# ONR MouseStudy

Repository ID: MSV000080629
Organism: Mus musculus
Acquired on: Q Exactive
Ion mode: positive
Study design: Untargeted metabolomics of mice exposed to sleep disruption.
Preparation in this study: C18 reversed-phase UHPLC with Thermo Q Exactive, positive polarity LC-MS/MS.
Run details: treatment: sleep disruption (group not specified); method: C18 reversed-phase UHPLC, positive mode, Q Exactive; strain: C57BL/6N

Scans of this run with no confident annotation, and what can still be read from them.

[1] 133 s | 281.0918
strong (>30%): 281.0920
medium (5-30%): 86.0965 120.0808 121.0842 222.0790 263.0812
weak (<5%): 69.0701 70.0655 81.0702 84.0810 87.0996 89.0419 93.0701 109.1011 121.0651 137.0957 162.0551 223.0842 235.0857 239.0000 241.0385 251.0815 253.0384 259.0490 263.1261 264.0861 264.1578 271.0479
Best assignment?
Ion C16H13N2O3+, likely [M+H]+ of C16H12N2O3; structure open.

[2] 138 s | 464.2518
strong (>30%): 86.0966 [C5H12N+] 464.2519 [C22H34N5O6+ precursor]
medium (5-30%): 70.0655 [C4H8N+] 72.0812 [C4H10N+] 84.0810 [C5H10N+] 110.0714 [C5H8N3+] 116.0710 [C5H10NO2+] 120.0808 [C8H10N+] 130.0868 [C6H12NO2+] 136.0757 [C8H10NO+] 234.1238 [C12H16N3O2+] 244.0582 [C11H8N4O3+•] 262.1185 [C13H16N3O3+]
weak (<5%): 74.0604 [C3H8NO+] 81.0700 [C6H9+] 84.0446 [C4H6NO+] 107.0492 [C7H7O+] 124.0395 [C6H6NO2+] 128.0702 [C6H10NO2+] 129.1022 [C6H13N2O+] 130.0656 [C9H8N+] 132.1019 [C6H14NO2+] 156.0782 175.0873 [C10H11N2O+] 313.0711 343.0811 375.2028 [C19H27N4O4+] 447.1972
Annotation?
Ion C22H34N5O6+, likely [M+H]+ of C22H33N5O6; structure open. Likely class: Polypeptides. Confidence 0.88.
Structure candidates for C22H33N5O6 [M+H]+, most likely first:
CC(C)CC(NC(=O)C(Cc1ccccc1)NC(=O)C(N)CC(N)=O)C(=O)NC(C)C(=O)O (in silico) 0.12
CCC(C)C(NC(=O)C(Cc1ccccc1)NC(=O)C(N)CC(N)=O)C(=O)NC(C)C(=O)O (in silico) 0.06
something else 0.82

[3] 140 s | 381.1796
strong (>30%): 86.0965 [C5H12N+] 187.1441 [C9H19N2O2+]
medium (5-30%): 70.0655 [C4H8N+] 72.0811 [C4H10N+] 74.0603 [C3H8NO+] 81.0336 [C5H5O+] 84.0809 [C5H10N+] 95.0491 [C6H7O+] 101.0710 [C4H9N2O+] 116.0706 [C5H10NO2+] 120.0808 [C8H10N+] 129.0546 [C6H9O3+] 130.0862 [C6H12NO2+] 135.1170 [C10H15+] 136.0757 [C8H10NO+] 142.1227 [C8H16NO+] 163.0753 [C10H11O2+] 166.0864 [C9H12NO2+] 188.1476 215.1397
weak (<5%): 84.0445 [C4H6NO+] 107.0493 [C7H7O+] 114.0662 123.0440 [C7H7O2+] 140.0692 [C5H11NNaO2+] 143.1176 [C7H15N2O+] 149.0596 [C9H9O2+] 214.1077 [C10H16NO4+]
Annotation?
Ion formula probably C20H26N2NaO4+. This ion alone may not settle the call. Confidence 0.71.

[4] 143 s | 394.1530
strong (>30%): 123.1168 [C9H15+]
medium (5-30%): 70.0654 [C4H8N+] 72.0810 [C4H10N+] 81.0700 [C6H9+] 84.0810 [C5H10N+] 86.0966 [C5H12N+] 93.0698 [C7H9+] 110.0714 120.0807 [C8H10N+] 121.1012 124.1202 126.0220 [C2H8NO3S+] 151.1118 [C10H15O+] 156.0770 157.0867 [C8H13O3+] 167.1060 [C10H15O2+] 169.1223 [C10H17O2+] 187.1326 [C10H19O3+] 195.1016 [C11H15O3+] 225.1486 [C13H21O3+] 251.1276 [C14H19O4+] 302.1051 [C13H20NO5S+] 308.1308
weak (<5%): 57.0341 85.0650 95.0857 111.0805 140.0707
Identity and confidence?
Ion formula probably C16H28NO8S+. Confidence 0.56.

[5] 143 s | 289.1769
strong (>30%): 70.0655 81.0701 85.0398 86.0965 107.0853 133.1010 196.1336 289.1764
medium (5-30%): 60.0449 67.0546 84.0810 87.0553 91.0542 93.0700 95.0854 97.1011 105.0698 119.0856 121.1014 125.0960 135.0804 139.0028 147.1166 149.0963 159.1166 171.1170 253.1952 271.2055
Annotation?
Mass differences fit C8H13NO5 to 86.0965. Small ions: 147.1166 C11H15+, 119.0856 C9H11+, 107.0853 C8H11+, 105.0698 C8H9+, 97.1011 C7H13+, 95.0854 C7H11+, 93.0700 C7H9+, 91.0542 C7H7+, 87.0553 C3H7N2O+, 86.0965 C5H12N+, 85.0398 C3H5N2O+, 84.0810 C5H10N+, 81.0701 C6H9+, 70.0655 C4H8N+, 67.0546 C5H7+, 60.0449 C2H6NO+.

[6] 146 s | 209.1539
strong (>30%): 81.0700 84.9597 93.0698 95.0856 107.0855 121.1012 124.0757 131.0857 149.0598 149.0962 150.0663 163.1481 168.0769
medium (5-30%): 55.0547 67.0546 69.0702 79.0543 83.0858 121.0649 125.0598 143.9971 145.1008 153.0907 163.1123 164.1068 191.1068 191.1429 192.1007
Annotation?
Mass differences fit H2O to 191.1429, CH2O2 to 163.1481, C2H6O to 163.1123, C4H8 to 153.0907. Small ions: 163.1481 C12H19+, 163.1123 C11H15O+, 107.0855 C8H11+, 95.0856 C7H11+, 93.0698 C7H9+, 83.0858 C6H11+, 81.0700 C6H9+, 79.0543 C6H7+, 69.0702 C5H9+, 67.0546 C5H7+, 55.0547 C4H7+.

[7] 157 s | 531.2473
strong (>30%): 70.0655 [C4H8N+] 72.0811 [C4H10N+] 84.0809 [C5H10N+] 86.0966 [C5H12N+] 120.0807 [C8H10N+] 157.1085 [C6H13N4O+] 531.2416 [C26H35N4O8+ precursor]
medium (5-30%): 84.0447 [C4H6NO+] 98.0601 [C5H8NO+] 107.0492 [C7H7O+] 110.0712 [C5H8N3+] 114.0664 [C4H8N3O+] 115.0871 [C5H11N2O+] 116.0706 [C5H10NO2+] 129.1020 [C6H13N2O+] 130.0652 [C9H8N+] 130.0871 [C6H12NO2+] 136.0754 [C8H10NO+] 138.0919 [C8H12NO+] 140.0686 [C5H8N4O+•] 156.0772 [C6H10N3O2+] 159.0918 [C10H11N2+] 166.0857 [C9H12NO2+] 173.1285 [C8H17N2O2+] 229.1550 [C11H21N2O3+] 259.1163 357.1342 [C20H21O6+] 375.1440 [C20H23O7+]
What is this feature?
Ion formula probably C26H35N4O8+. Confidence 0.50.

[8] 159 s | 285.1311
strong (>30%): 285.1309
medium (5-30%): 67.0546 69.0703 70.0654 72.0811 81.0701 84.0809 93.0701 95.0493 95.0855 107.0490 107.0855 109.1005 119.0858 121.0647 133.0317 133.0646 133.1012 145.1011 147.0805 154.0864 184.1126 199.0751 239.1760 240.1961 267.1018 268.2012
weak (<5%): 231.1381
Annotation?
Small ions: 145.1011 C11H13+, 119.0858 C9H11+, 109.1005 C8H13+, 107.0855 C8H11+, 95.0855 C7H11+, 93.0701 C7H9+, 84.0809 C5H10N+, 81.0701 C6H9+, 72.0811 C4H10N+, 70.0654 C4H8N+, 69.0703 C5H9+, 67.0546 C5H7+.

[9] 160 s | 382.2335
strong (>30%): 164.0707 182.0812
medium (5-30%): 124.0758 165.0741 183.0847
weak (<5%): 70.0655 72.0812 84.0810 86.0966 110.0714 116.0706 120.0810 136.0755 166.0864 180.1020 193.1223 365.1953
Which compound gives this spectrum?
Ranked ion formulas (unconfirmed): C19H32N3O5+ 0.61. Top candidate: [M+H]+ of C19H31N3O5. Under C19H32N3O5+: main product ions: 182.0812 C9H12NO3+, 164.0707 C9H10NO2+, 124.0758 C7H10NO+.

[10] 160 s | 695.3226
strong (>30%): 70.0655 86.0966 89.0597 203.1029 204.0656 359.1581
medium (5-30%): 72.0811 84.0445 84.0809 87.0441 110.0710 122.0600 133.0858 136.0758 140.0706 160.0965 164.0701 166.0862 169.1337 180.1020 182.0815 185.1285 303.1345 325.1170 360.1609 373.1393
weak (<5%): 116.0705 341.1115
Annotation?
Small ions: 110.0710 C5H8N3+, 89.0597 C4H9O2+, 87.0441 C4H7O2+, 86.0966 C5H12N+, 84.0809 C5H10N+, 84.0445 C4H6NO+, 72.0811 C4H10N+, 70.0655 C4H8N+.

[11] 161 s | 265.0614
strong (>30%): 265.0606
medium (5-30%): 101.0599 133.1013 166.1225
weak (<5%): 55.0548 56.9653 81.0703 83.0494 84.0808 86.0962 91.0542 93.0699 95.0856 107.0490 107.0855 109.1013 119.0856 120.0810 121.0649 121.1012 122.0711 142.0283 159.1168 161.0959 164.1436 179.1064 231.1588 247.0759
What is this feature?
Small ions: 119.0856 C9H11+, 107.0855 C8H11+, 95.0856 C7H11+, 93.0699 C7H9+, 91.0542 C7H7+, 86.0962 C5H12N+, 84.0808 C5H10N+, 83.0494 C5H7O+, 81.0703 C6H9+, 55.0548 C4H7+.

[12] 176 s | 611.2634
strong (>30%): 126.0220 [C2H8NO3S+] 353.2477 478.2622 [C22H40NO10+]
medium (5-30%): 70.0655 [C4H8N+] 72.0810 [C4H10N+] 84.0808 [C5H10N+] 86.0963 [C5H12N+] 89.0599 [C4H9O2+] 116.0707 [C5H10NO2+] 120.0806 [C8H10N+] 129.1018 [C6H13N2O+] 133.0857 133.1009 180.1016 [C10H14NO2+] 208.0635 [C7H14NO4S+] 229.1589 [C16H21O+] 243.1734 [C17H23O+] 335.2363 344.1703 345.1782 354.2520 479.2644 496.2718 514.2814 [C26H44NO7S+]
weak (<5%): 84.0446 [C4H6NO+] 136.0756 [C8H10NO+] 225.1642 [C17H21+] 336.2392
What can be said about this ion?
Ion C26H47N2O10S2+, likely [M+NH4]+ of C26H43NO10S2; structure open. Likely class: Steroids and steroid derivatives. Confidence 0.88.
Structure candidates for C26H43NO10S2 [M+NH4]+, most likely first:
Taurocholenate sulfate, CC(C=CC(=O)NCCS(=O)(=O)O)C1CCC2C3C(O)CC4CC(OS(=O)(=O)O)CCC4(C)C3CC(O)C12C 0.10
CC(CCC(=O)NCCS(=O)(=O)O)C1CCC2C3C(OS(=O)(=O)O)CC4CC(=O)CCC4(C)C3CC(O)C12C (in silico) 0.07
CC(CCC(=O)NCCS(=O)(=O)O)C1CCC2C3C(O)CC4CC(=O)CCC4(C)C3CC(OS(=O)(=O)O)C12C (in silico) 0.04
something else 0.79

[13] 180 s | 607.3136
strong (>30%): 359.1600 [C19H23N2O5+]
medium (5-30%): 70.0655 [C4H8N+] 72.0811 [C4H10N+] 84.0445 [C4H6NO+] 84.0810 [C5H10N+] 86.0966 [C5H12N+] 116.0705 [C5H10NO2+] 120.0809 [C8H10N+] 180.1017 [C10H14NO2+] 299.1388 [C17H19N2O3+] 330.1571 331.1628 341.1491 [C19H21N2O4+] 343.1654 [C19H23N2O4+] 358.1528 360.1641 464.2200 465.2236 [C26H31N3O5+•] 466.2313 [C26H32N3O5+] 482.2275 [C26H32N3O6+] 483.2333 589.2985 [C33H41N4O6+]
weak (<5%): 89.0598 110.0716 129.1022 [C6H13N2O+] 136.0756 173.1287 348.2064
Identity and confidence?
Ion C33H43N4O7+, likely [M+H]+ of C33H42N4O7; structure open. Likely class: Tetrapyrroles and derivatives. Confidence 0.88.

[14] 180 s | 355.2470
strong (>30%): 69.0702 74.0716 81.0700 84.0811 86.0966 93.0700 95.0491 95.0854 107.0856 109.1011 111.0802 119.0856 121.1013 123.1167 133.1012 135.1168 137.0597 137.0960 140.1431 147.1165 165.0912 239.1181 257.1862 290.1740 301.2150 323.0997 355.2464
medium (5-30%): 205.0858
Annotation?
Mass differences fit 3 H2O to 301.2150. Small ions: 147.1165 C11H15+, 140.1431 C9H18N+, 135.1168 C10H15+, 123.1167 C9H15+, 119.0856 C9H11+, 109.1011 C8H13+, 107.0856 C8H11+, 95.0854 C7H11+, 93.0700 C7H9+, 86.0966 C5H12N+, 84.0811 C5H10N+, 81.0700 C6H9+, 74.0716 C2H8N3+, 69.0702 C5H9+.

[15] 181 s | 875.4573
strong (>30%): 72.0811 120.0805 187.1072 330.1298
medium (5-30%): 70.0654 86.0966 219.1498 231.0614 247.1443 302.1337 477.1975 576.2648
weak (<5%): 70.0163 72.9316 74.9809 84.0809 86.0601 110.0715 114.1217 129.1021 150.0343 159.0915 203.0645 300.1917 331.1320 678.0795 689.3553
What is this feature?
Small ions: 120.0805 C8H10N+, 86.0966 C5H12N+, 72.0811 C4H10N+, 70.0654 C4H8N+.

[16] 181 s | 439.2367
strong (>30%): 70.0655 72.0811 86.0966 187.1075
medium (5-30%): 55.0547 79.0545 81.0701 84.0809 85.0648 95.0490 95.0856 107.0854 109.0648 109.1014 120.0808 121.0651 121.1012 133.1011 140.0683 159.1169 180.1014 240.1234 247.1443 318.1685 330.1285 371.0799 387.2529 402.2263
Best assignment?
Small ions: 159.1169 C12H15+, 121.0651 C8H9O+, 120.0808 C8H10N+, 109.1014 C8H13+, 107.0854 C8H11+, 95.0856 C7H11+, 86.0966 C5H12N+, 84.0809 C5H10N+, 81.0701 C6H9+, 79.0545 C6H7+, 72.0811 C4H10N+, 70.0655 C4H8N+, 55.0547 C4H7+.

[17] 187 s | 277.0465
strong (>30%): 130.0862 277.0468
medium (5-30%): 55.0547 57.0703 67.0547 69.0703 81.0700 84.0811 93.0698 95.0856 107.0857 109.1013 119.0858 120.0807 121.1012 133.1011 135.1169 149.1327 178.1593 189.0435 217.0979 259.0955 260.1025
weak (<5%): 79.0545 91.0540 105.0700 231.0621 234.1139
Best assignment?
Small ions: 119.0858 C9H11+, 109.1013 C8H13+, 107.0857 C8H11+, 105.0700 C8H9+, 95.0856 C7H11+, 93.0698 C7H9+, 91.0540 C7H7+, 81.0700 C6H9+, 79.0545 C6H7+, 69.0703 C5H9+, 67.0547 C5H7+, 57.0703 C4H9+, 55.0547 C4H7+.

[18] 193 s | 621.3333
strong (>30%): 373.1758 [C20H25N2O5+]
medium (5-30%): 86.0965 [C5H12N+] 124.0757 [C7H10NO+] 164.0707 [C9H10NO2+] 166.0862 [C9H12NO2+] 297.1230 [C17H17N2O3+] 299.1387 [C17H19N2O3+] 311.1383 [C18H19N2O3+] 313.1546 [C18H21N2O3+] 337.1174 [C19H17N2O4+] 338.1243 [C16H20NO7+] 339.1337 [C19H19N2O4+] 346.1920 [C22H24N3O+] 348.2067 [C22H26N3O+] 357.1451 [C19H21N2O5+] 358.1520 374.1790 406.2126 [C24H28N3O3+] 436.2229 [C25H30N3O4+] 464.2184 [C26H30N3O5+] 465.2249 [C28H33O6+] 466.2317 [C26H32N3O5+] 478.1966 [C26H28N3O6+] 496.2432 [C27H34N3O6+] 497.2511 [C29H37O7+] 589.3023 [C33H41N4O6+] 590.3058 603.2801
Annotation?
Ion formula probably C34H45N4O7+. Confidence 0.74.

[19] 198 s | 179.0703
strong (>30%): 119.0492 [C8H7O+] 147.0440 [C9H7O2+]
medium (5-30%): 58.0656 91.0542 [C7H7+] 148.0474
weak (<5%): 56.9653 120.0443 120.0525 121.0649 137.0600 179.0714 [C10H11O3+ precursor]
Best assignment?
Tentatively Methyl 4-hydroxycinnamate, COC(=O)C=Cc1ccc(O)cc1 (C10H10O3, [M+H]+). Likely class: Cinnamic acids and derivatives. Confidence 0.53.
Structure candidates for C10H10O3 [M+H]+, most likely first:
Methyl 4-hydroxycinnamate, COC(=O)C=Cc1ccc(O)cc1 0.53
methyl (2E)-3-(3-hydroxyphenyl)acrylate, COC(=O)C=Cc1cccc(O)c1 0.04
something else 0.43
